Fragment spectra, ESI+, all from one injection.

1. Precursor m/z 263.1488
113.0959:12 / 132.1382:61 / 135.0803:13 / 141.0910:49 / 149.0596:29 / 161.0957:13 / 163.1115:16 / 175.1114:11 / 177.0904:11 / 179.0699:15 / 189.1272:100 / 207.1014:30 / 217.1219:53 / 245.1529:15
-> Small ions: 141.0910 C8H13O2+, 132.1382 C7H18NO+, 113.0959 C7H13O+. Eluted at 565 s.

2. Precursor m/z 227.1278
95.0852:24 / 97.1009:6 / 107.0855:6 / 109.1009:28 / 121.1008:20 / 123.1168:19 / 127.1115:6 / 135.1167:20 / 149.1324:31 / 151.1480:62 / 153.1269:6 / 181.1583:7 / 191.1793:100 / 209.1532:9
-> Ion C12H19O4+, likely [M+H]+ of C12H18O4; structure open. Confidence 0.90. Eluted at 524 s.
Assigned peaks: 95.0852 = C7H11+ (loss of C5H8O4); 97.1009 = C7H13+ (loss of C5H6O4); 107.0855 = C8H11+ (loss of C4H8O4); 109.1009 = C8H13+ (loss of C4H6O4); 121.1008 = C9H13+ (loss of C3H6O4); 123.1168 = C9H15+ (loss of C3H4O4); 127.1115 = C8H15O+ (loss of C4H4O3); 135.1167 = C10H15+ (loss of C2H4O4); 149.1324 = C11H17+ (loss of CH2O4); 153.1269 = C10H17O+ (loss of C2H2O3)

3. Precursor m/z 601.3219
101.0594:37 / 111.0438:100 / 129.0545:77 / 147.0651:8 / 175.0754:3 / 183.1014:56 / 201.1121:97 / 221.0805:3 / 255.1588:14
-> [M+H]+ of C30H48O12, probably (AA-BD)3 cyclic, O=C1CCCCC(=O)OCCCCOC(=O)CCCCC(=O)OCCCCOC(=O)CCCCC(=O)OCCCCO1. Class: Carboxylic acids and derivatives. Confidence 0.81. Eluted at 547 s.
Assigned peaks: 101.0594 = C5H9O2+; 111.0438 = C6H7O2+; 129.0545 = C6H9O3+; 147.0651 = C6H11O4+; 183.1014 = C10H15O3+; 201.1121 = C10H17O4+; 255.1588 = C14H23O4+
Possible structures for C30H48O12 [M+H]+ (probability): (AA-BD)3 cyclic, O=C1CCCCC(=O)OCCCCOC(=O)CCCCC(=O)OCCCCOC(=O)CCCCC(=O)OCCCCO1 0.81; something else 0.19

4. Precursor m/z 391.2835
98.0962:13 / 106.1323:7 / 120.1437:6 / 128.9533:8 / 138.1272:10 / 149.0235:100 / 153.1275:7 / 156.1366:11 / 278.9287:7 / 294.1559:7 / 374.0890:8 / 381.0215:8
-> Small ions: 153.1275 C10H17O+, 138.1272 C9H16N+, 98.0962 C6H12N+. Eluted at 527 s.

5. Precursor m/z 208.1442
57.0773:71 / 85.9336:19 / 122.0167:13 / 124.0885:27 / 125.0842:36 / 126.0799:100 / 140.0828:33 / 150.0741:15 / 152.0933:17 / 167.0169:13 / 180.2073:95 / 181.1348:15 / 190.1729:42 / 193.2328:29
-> Best ion formula, uncertain: C11H18N3O+. A better scan would help confirm this. Much of the strong signal is not assigned to this ion. Eluted at 487 s.

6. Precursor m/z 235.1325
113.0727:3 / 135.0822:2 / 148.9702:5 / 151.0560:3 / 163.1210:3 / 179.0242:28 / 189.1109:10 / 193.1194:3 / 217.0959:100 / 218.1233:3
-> Composition C14H19O3+; not identified further. A better scan would help confirm this. Much of the strong signal is not assigned to this ion. Eluted at 499 s.

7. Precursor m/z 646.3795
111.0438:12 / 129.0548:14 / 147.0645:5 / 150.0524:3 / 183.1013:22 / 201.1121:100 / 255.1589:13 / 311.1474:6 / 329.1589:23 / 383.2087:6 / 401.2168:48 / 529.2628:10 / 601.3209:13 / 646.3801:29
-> Best ion formula, uncertain: C32H56NO12+. Confidence 0.65. Eluted at 545 s.
Assigned peaks: 111.0438 = C6H7O2+; 129.0548 = C6H9O3+; 147.0645 = C6H11O4+; 183.1013 = C10H15O3+; 201.1121 = C10H17O4+; 255.1589 = C14H23O4+; 329.1589 = C16H25O7+; 401.2168 = C20H33O8+; 529.2628 = C26H41O11+ (loss of C6H15NO); 601.3209 = C30H49O12+ (loss of C2H7N); 646.3801 = precursor
Possible structures for C32H52O12 [M+NH4]+ (probability): O=C1CCCCCCC(=O)OCCCCOC(=O)CCCCC(=O)OCCCCOC(=O)CCCCC(=O)OCCCCO1 (in silico) 0.10; something else 0.90

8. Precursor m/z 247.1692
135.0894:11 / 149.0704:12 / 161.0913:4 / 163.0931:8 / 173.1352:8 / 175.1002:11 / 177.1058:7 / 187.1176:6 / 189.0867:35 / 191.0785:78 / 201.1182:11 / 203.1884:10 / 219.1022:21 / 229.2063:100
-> Composition C16H23O2+; not identified further. A better scan would help confirm this. Much of the strong signal is not assigned to this ion. Eluted at 597 s.

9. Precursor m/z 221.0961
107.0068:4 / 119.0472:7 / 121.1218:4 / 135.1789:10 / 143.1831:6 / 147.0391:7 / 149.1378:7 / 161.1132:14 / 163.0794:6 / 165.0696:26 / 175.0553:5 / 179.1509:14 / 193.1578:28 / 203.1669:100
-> Composition C16H13O+; not identified further. A better scan would help confirm this. Much of the strong signal is not assigned to this ion. Eluted at 589 s.

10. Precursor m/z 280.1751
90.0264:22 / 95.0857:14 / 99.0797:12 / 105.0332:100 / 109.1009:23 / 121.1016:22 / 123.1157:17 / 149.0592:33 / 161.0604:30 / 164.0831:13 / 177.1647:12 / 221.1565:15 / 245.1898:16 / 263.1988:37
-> Small ions: 121.1016 C9H13+, 95.0857 C7H11+. Eluted at 564 s.

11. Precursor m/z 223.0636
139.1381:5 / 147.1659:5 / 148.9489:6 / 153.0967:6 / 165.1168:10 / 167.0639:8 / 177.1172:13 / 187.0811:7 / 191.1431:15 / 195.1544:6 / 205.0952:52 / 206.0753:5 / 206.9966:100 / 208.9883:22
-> Reads as siloxane background ion. A better scan would help confirm this. Confidence 0.93. Eluted at 508 s.

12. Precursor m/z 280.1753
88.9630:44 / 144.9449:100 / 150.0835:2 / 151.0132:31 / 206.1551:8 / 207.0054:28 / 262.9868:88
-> Best ion formula, uncertain: C12H26NO6+. This ion alone may not settle the call. Much of the strong signal is not assigned to this ion. Eluted at 579 s.

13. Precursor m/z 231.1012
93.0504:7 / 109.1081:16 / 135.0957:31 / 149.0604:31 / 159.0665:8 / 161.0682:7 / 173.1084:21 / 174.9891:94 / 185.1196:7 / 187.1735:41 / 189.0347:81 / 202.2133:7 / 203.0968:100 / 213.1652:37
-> Best ion formula, uncertain: C14H15O3+. A better scan would help confirm this. Much of the strong signal is not assigned to this ion. Eluted at 426 s.

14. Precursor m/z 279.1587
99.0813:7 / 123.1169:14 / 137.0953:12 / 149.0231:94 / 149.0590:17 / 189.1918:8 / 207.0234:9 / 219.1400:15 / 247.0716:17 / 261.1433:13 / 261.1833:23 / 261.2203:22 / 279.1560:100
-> Ion C16H23O4+, likely [M+H]+ of C16H22O4; structure open. Confidence 0.87. Eluted at 522 s.
Assigned peaks: 99.0813 = C6H11O+ (loss of C10H12O3); 123.1169 = C9H15+ (loss of C7H8O4); 137.0953 = C9H13O+ (loss of C7H10O3); 149.0231 = C8H5O3+ (loss of C8H18O); 149.0590 = C9H9O2+ (loss of C7H14O2); 279.1560 = precursor
Possible structures for C16H22O4 [M+H]+ (probability): Dibutyl phthalate, CCCCOC(=O)c1ccccc1C(=O)OCCCC 0.19; Octyl hydrogen phthalate, CCCCCCCCOC(=O)c1ccccc1C(=O)O 0.04; something else 0.77

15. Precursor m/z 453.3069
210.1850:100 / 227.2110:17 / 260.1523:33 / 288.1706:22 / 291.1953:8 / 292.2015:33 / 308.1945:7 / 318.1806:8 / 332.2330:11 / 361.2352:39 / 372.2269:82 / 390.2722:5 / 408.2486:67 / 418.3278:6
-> Neutral losses: C2H7N to 408.2486. Tentative formulas, best first: C23H41N4O5+, score 0.24. Eluted at 418 s.

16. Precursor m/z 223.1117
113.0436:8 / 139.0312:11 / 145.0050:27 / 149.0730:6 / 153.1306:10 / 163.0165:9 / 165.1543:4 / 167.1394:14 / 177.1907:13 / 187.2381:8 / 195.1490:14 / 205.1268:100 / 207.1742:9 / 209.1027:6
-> Composition C16H15O+; not identified further. A better scan would help confirm this. Much of the strong signal is not assigned to this ion. Eluted at 592 s.

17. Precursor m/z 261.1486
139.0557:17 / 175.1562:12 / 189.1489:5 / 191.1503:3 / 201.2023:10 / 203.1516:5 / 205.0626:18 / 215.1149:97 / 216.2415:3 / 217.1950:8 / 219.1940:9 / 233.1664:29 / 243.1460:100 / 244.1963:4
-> Composition C16H21O3+; not identified further. A better scan would help confirm this. Much of the strong signal is not assigned to this ion. Eluted at 593 s.

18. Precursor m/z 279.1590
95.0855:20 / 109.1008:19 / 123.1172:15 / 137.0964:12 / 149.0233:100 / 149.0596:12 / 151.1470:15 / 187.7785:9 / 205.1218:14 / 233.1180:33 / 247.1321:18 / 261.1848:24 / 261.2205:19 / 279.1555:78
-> Ion C16H23O4+, likely [M+H]+ of C16H22O4; structure open. Confidence 0.83. Eluted at 584 s.
Assigned peaks: 95.0855 = C7H11+ (loss of C9H12O4); 109.1008 = C8H13+ (loss of C8H10O4); 123.1172 = C9H15+ (loss of C7H8O4); 137.0964 = C9H13O+ (loss of C7H10O3); 149.0233 = C8H5O3+ (loss of C8H18O); 149.0596 = C9H9O2+ (loss of C7H14O2); 151.1470 = C11H19+ (loss of C5H4O4); 205.1218 = C13H17O2+ (loss of C3H6O2); 247.1321 = C15H19O3+ (loss of CH4O); 279.1555 = precursor
Possible structures for C16H22O4 [M+H]+ (probability): Dibutyl phthalate, CCCCOC(=O)c1ccccc1C(=O)OCCCC 0.13; Diisobutyl phthalate, CC(C)COC(=O)c1ccccc1C(=O)OCC(C)C 0.03; something else 0.84

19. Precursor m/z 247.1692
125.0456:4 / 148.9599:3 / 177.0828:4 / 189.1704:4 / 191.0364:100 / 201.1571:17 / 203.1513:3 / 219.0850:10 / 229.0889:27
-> Composition C16H23O2+; not identified further. A better scan would help confirm this. Much of the strong signal is not assigned to this ion. Eluted at 529 s.

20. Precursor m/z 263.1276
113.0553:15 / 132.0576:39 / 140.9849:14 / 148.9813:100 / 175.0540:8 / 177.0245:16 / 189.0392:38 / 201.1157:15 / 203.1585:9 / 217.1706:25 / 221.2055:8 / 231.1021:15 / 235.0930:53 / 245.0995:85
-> Best ion formula, uncertain: C15H19O4+. Much of the strong signal is not assigned to this ion. Eluted at 417 s.

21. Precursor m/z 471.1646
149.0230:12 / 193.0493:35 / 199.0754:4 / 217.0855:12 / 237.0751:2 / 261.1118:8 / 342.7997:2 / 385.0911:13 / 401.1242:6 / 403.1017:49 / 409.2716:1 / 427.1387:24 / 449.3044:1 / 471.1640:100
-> Best ion formula, uncertain: C25H27O9+. Confidence 0.54. Eluted at 598 s.
Assigned peaks: 149.0230 = C8H5O3+; 193.0493 = C10H9O4+; 199.0754 = C13H11O2+; 217.0855 = C13H13O3+; 237.0751 = C12H13O5+; 261.1118 = C15H17O4+; 385.0911 = C20H17O8+ (loss of C5H10O); 403.1017 = C20H19O9+ (loss of C5H8); 427.1387 = C23H23O8+ (loss of C2H4O); 471.1640 = precursor
Possible structures for C25H26O9 [M+H]+ (probability): O=C1OCCCCCOC(=O)c2ccc(cc2)C(=O)OCCOCCOC(=O)c2ccc1cc2 (in silico) 0.09; CC1(C)COC(=O)c2ccc(cc2)C(=O)OCCOCCOC(=O)c2ccc(cc2)C(=O)OC1 (in silico) 0.03; something else 0.88

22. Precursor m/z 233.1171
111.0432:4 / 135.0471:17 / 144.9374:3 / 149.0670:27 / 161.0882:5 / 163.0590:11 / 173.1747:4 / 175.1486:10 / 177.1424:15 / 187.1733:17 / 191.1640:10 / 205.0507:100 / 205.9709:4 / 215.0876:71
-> Composition C14H17O3+; not identified further. A better scan would help confirm this. Much of the strong signal is not assigned to this ion. Eluted at 483 s.

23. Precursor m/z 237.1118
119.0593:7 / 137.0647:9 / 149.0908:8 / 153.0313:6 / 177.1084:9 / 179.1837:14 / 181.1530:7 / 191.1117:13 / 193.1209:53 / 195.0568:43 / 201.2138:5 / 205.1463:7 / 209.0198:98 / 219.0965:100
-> Ion C13H17O4+, likely [M+H]+ of C13H16O4; structure open. Much of the strong signal is not assigned to this ion. Eluted at 490 s.

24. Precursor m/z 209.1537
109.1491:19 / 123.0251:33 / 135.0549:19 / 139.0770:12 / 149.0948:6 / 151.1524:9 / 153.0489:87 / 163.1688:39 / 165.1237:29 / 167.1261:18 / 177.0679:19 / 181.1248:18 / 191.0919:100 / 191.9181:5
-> Composition C13H21O2+; not identified further. A better scan would help confirm this. Much of the strong signal is not assigned to this ion. Eluted at 554 s.

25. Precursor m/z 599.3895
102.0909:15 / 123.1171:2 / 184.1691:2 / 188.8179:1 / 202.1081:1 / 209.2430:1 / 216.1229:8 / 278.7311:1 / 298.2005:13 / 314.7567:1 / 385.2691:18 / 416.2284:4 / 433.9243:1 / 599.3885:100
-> Small ions: 123.1171 C9H15+, 102.0909 C5H12NO+. Tentative formulas, best first: C31H55N2O9+, score 0.32. Eluted at 540 s.

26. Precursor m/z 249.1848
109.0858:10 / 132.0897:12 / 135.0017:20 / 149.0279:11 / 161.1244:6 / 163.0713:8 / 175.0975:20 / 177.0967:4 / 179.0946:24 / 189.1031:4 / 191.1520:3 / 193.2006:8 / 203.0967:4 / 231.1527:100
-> Composition C16H25O2+; not identified further. A better scan would help confirm this. Much of the strong signal is not assigned to this ion. Eluted at 588 s.

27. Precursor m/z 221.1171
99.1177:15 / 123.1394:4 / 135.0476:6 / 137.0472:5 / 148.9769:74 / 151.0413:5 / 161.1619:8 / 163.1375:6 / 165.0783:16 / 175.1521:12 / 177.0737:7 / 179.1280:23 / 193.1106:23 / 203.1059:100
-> Best ion formula, uncertain: C13H17O3+. Much of the strong signal is not assigned to this ion. Eluted at 423 s.

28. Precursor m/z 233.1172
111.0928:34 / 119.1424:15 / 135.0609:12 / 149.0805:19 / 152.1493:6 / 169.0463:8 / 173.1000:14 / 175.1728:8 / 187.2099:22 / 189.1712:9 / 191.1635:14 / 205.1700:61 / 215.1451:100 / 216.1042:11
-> Composition C14H17O3+; not identified further. A better scan would help confirm this. Much of the strong signal is not assigned to this ion. Eluted at 411 s.

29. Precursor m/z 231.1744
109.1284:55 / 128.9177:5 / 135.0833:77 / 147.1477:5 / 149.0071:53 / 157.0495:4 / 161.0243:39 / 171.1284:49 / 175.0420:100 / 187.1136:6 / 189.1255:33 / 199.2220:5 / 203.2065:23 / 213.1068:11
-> Composition C16H23O+; not identified further. A better scan would help confirm this. Much of the strong signal is not assigned to this ion. Eluted at 577 s.

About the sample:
Species: Homo sapiens
Instrument: LTQ Orbitrap Velos
Time: 36 h
Material: primary lung fibroblasts
Method: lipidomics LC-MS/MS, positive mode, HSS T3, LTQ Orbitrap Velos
Treatment: icMERS-CoV infection
Study: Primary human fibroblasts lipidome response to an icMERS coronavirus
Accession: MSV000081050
